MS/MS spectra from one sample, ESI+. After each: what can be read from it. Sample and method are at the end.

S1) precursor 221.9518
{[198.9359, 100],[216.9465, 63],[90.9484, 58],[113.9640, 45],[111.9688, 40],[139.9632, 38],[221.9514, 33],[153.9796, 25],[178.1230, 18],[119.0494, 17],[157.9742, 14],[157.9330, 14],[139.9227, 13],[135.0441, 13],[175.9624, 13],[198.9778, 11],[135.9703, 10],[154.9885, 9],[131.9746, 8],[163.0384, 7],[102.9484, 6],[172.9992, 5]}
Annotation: Likely inorganic or metal-containing ion. RT 72 s.

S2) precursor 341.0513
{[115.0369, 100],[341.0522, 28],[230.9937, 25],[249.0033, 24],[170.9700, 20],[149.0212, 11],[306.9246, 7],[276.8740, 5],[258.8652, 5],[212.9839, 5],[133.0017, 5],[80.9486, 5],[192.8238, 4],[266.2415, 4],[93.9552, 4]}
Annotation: Candidate ion formulas, none certain: C11H15N2NaO7P+ 0.10. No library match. RT 73 s.

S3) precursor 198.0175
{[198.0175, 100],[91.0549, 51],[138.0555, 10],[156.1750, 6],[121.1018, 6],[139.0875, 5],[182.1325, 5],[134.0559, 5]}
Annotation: Formula: undetermined. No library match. RT 59 s.

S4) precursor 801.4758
{[801.4783, 100] [C43H70NaO12+ precursor],[221.1151, 17] [C11H18NaO3+],[405.2244, 16] [C30H29O+],[419.2411, 8] [C22H36NaO6+],[91.9526, 7],[270.7653, 6],[272.0596, 6],[263.9865, 6],[79.0357, 5]}
Annotation: Tentatively CCC1CC2CCC(O2)C(C)C(=O)OC(C)CC2CCC(O2)C(C)C(=O)OC(C(C)C)CC2CCC(O2)C(C)C(=O)OC(C)CC2CCC(O2)C(C)C(=O)O1 or a related isomer (C43H70O12, [M+Na]+). RT 607 s.
Structure candidates for C43H70O12 [M+Na]+, most likely first: Trinactin, CCC1CC2CCC(O2)C(C)C(=O)OC(CC)CC2CCC(O2)C(C)C(=O)OC(CC)CC2CCC(O2)C(C)C(=O)OC(C)CC2CCC(O2)C(C)C(=O)O1 (0.30); CCC1CC2CCC(O2)C(C)C(=O)OC(C)CC2CCC(O2)C(C)C(=O)OC(C(C)C)CC2CCC(O2)C(C)C(=O)OC(C)CC2CCC(O2)C(C)C(=O)O1 (0.30); something else (0.40)

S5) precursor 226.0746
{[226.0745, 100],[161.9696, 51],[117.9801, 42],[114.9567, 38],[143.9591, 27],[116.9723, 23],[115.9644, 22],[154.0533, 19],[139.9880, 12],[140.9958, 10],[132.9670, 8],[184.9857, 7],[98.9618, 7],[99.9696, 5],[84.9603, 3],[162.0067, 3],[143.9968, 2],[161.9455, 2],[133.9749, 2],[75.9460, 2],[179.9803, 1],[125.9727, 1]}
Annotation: Tentative composition C7H16NO5S+. This ion alone may not settle the call. Much of the strong signal is not assigned to this ion. RT 67 s.

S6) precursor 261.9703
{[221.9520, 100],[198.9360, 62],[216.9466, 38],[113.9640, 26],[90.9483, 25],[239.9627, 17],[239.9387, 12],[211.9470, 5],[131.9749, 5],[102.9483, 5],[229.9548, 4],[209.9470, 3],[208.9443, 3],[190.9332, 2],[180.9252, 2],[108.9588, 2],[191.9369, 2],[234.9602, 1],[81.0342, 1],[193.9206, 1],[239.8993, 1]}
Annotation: Likely inorganic or metal-containing ion. RT 72 s.

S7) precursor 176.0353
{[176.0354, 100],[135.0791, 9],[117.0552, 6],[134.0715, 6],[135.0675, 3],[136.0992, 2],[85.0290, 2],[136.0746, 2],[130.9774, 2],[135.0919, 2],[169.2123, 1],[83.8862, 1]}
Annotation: Precursor loses C2H7N to 130.9774. Formula: undetermined. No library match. RT 58 s.

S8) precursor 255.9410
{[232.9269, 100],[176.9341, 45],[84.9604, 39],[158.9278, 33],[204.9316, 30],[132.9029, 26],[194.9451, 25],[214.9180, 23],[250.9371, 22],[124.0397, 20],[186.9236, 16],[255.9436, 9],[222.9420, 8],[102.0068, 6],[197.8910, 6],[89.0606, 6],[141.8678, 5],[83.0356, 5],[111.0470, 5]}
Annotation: Likely inorganic or metal-containing ion. RT 66 s.

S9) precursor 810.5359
{[181.1223, 100] [C11H17O2+],[199.1329, 90] [C11H19O3+],[125.0964, 53] [C8H13O+],[143.0703, 18] [C7H11O3+],[107.0857, 17] [C8H11+],[81.0705, 11] [C6H9+],[397.2585, 8] [C22H37O6+],[97.1017, 8] [C7H13+],[125.0600, 7] [C7H9O2+],[139.1118, 7] [C9H15O+],[135.1175, 6] [C10H15+],[810.5366, 6] [C44H76NO12+ precursor],[93.0706, 5] [C7H9+],[83.0497, 5] [C5H7O+],[309.2899, 4],[379.2503, 4],[163.1120, 4],[326.8255, 4],[261.0283, 4],[207.0507, 3],[79.0555, 3],[164.7942, 3]}
Annotation: Tentatively CCC1CC2CCC(O2)C(C)C(=O)OC(C(C)C)CC2CCC(O2)C(C)C(=O)OC(CC)CC2CCC(O2)C(C)C(=O)OC(C)CC2CCC(O2)C(C)C(=O)O1 or a related isomer (C44H72O12, [M+NH4]+). RT 627 s.
Structure candidates for C44H72O12 [M+NH4]+, most likely first: Tetranactin, CCC1CC2CCC(O2)C(C)C(=O)OC(CC)CC2CCC(O2)C(C)C(=O)OC(CC)CC2CCC(O2)C(C)C(=O)OC(CC)CC2CCC(O2)C(C)C(=O)O1 (0.30); CCC1CC2CCC(O2)C(C)C(=O)OC(C(C)C)CC2CCC(O2)C(C)C(=O)OC(CC)CC2CCC(O2)C(C)C(=O)OC(C)CC2CCC(O2)C(C)C(=O)O1 (0.15); CCC1CC2CCC(O2)C(C)C(=O)OC(C)CC2CCC(O2)C(C)C(=O)OC(C(C)C)CC2CCC(O2)C(C)C(=O)OC(CC)CC2CCC(O2)C(C)C(=O)O1 (0.10); something else (0.45)

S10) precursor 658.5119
{[89.0603, 100] [C4H9O2+],[133.0862, 66] [C6H13O3+],[85.1019, 17] [C6H13+],[177.1122, 17] [C8H17O4+],[117.0915, 13] [C6H13O2+],[87.0449, 9] [C4H7O2+],[90.9773, 9],[641.4840, 8] [C33H69O11+ (NH3 lost)],[97.1019, 5] [C7H13+],[271.2622, 5],[221.1388, 4] [C10H21O5+],[315.2907, 4] [C19H39O3+],[272.9453, 3],[331.1214, 3],[618.7645, 3],[651.0341, 3],[161.1160, 3],[104.9224, 3],[153.9199, 3],[153.0216, 3]}
Annotation: Tentatively C13-Alcohol-10-ethoxylate, CCCCCCCCCCCCCOCCOCCOCCOCCOCCOCCOCCOCCOCCOCCO or a related isomer (C33H68O11, [M+NH4]+). Class: Organooxygen compounds. RT 64 s.
Structure candidates for C33H68O11 [M+NH4]+, most likely first: C13-Alcohol-10-ethoxylate, CCCCCCCCCCCCCOCCOCCOCCOCCOCCOCCOCCOCCOCCOCCO (0.23); CC(C)CCCCCCCCCCOCCOCCOCCOCCOCCOCCOCCOCCOCCOCCO (0.05); something else (0.72)

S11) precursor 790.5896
{[89.0604, 100] [C4H9O2+],[133.0862, 64] [C6H13O3+],[85.1019, 24] [C6H13+],[177.1122, 18] [C8H17O4+],[87.0447, 17] [C4H7O2+],[117.0913, 16] [C6H13O2+],[397.9123, 7],[757.4914, 7],[319.7045, 7],[127.8272, 7],[238.1280, 6],[466.4058, 6],[415.8152, 6],[109.0637, 6],[83.0858, 6] [C6H11+],[99.8907, 6]}
Annotation: C39H84NO14+; most likely C39H80O14 as [M+NH4]+. No structure assigned. RT 63 s.
Structure candidates for C39H80O14 [M+NH4]+, most likely first: CCCCCCCCCCCCCOCCOCCOCCOCCOCCOCCOCCOCCOCCOCCOCCOCCOCCO (0.45); CC(C)CCCCCCCCCCOCCOCCOCCOCCOCCOCCOCCOCCOCCOCCOCCOCCOCCO (0.05); something else (0.50)

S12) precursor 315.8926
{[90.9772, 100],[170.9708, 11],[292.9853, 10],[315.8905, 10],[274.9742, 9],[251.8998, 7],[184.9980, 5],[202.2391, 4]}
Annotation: Likely inorganic or metal-containing ion. RT 71 s.

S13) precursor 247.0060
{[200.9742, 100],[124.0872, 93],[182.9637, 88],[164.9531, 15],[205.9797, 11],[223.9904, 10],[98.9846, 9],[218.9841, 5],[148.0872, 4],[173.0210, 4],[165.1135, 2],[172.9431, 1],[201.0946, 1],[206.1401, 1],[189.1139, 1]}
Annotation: Likely inorganic or metal-containing ion. RT 72 s.

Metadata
Organism or sample type: Stachytarpheta cayennensis
Instrument: Q Exactive
Preparation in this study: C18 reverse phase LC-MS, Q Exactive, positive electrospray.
This injection: material: plant; extract: methanol-water (4:1); method: C18 reverse phase, positive mode, Q Exactive; latitude and longitude as deposited: 21.64 N, 158.07 W
Project: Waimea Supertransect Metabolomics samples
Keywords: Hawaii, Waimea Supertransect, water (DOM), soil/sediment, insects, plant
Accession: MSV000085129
